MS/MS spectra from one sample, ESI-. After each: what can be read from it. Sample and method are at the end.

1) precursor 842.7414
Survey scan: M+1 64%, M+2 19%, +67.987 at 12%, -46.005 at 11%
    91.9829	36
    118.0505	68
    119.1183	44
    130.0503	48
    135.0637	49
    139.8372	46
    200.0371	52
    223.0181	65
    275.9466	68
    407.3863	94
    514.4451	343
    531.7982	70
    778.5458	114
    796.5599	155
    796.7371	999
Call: Mass differences fit CH2O2 to 796.7371. RT 668 s. Collision energy 35.

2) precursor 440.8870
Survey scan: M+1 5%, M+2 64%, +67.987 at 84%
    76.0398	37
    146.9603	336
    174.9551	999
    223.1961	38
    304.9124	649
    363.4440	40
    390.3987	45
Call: Likely inorganic or metal-containing ion. This scan alone may not settle the call. RT 806 s. Collision energy 35.

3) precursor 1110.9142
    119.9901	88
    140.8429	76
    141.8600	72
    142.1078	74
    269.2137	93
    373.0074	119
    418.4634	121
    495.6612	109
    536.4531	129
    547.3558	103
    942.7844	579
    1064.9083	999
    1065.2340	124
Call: Mass differences fit CH2O2 to 1064.9083. RT 838 s. Collision energy 35.

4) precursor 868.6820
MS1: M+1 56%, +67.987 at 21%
    98.0876	80
    112.9849	999 C2H2NaO4-
    113.0235	88 C5H5O3-
    118.8896	109
    127.0963	102
    145.9258	123
    161.9813	128
    170.1546	136 C10H20NO-
    366.4429	176
    402.3227	215 C22H44NO5-
    405.3785	173
    553.5359	150 C37H70NaO-
    754.6918	510 C46H92NO6-
    776.5469	197
    779.2218	168
    822.5854	790
Call: Tentative composition C48H95NNaO10-. Another ion of the same compound would help confirm this. RT 631 s. Collision energy 35.

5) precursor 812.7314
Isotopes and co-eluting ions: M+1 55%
    90.8756	28
    98.8851	27
    178.9231	43
    313.7477	49
    358.3693	58 C22H48NO2-
    395.3056	51
    415.1831	49
    484.4352	325 C29H58NO4-
    498.4513	186 C30H60NO4-
    766.7269	999 C48H96NO5-
Call: Tentative composition C49H98NO7-. RT 664 s. Collision energy 35.

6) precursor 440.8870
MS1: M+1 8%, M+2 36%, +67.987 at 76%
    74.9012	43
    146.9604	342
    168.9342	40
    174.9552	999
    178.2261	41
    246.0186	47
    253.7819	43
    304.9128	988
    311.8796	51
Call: Likely inorganic or metal-containing ion. This scan alone may not settle the call. RT 746 s. Collision energy 35.

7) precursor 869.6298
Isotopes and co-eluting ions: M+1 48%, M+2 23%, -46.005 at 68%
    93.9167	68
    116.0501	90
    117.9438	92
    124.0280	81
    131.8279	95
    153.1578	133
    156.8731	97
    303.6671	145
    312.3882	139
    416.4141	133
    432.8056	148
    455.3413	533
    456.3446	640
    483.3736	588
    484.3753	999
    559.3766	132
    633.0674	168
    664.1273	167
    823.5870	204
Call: Mass differences fit C2H6O to 823.5870. RT 648 s. Collision energy 35.

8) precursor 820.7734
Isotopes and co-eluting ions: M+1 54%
    115.8672	171
    116.0391	142
    121.0481	119
    183.0653	160 C9H11O4-
    774.7669	999 C51H100NO3-
    805.5561	259
Call: Tentative composition C52H102NO5-. RT 729 s. Collision energy 35.

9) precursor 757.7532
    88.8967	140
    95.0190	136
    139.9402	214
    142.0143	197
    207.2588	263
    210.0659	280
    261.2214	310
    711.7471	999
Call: Mass differences fit CH2O2 to 711.7471. RT 753 s. Collision energy 35.

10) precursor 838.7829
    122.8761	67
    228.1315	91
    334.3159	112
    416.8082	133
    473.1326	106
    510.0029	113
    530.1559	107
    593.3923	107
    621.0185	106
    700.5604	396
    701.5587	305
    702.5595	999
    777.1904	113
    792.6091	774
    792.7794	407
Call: Tentative composition C52H104NO6-. Some main peaks are unassigned, so the spectrum may be mixed. The spectrum may be mixed. RT 735 s. Collision energy 35.

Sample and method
Organism: Homo sapiens
Instrument: Obitrap ID-X Tribrid
This injection: method: HILIC, negative ESI, metabolomics; clinical group: deceased body donor; decomposition stage: Skeletonised; material: tibial bone; time: 834 days post-mortem
Dataset: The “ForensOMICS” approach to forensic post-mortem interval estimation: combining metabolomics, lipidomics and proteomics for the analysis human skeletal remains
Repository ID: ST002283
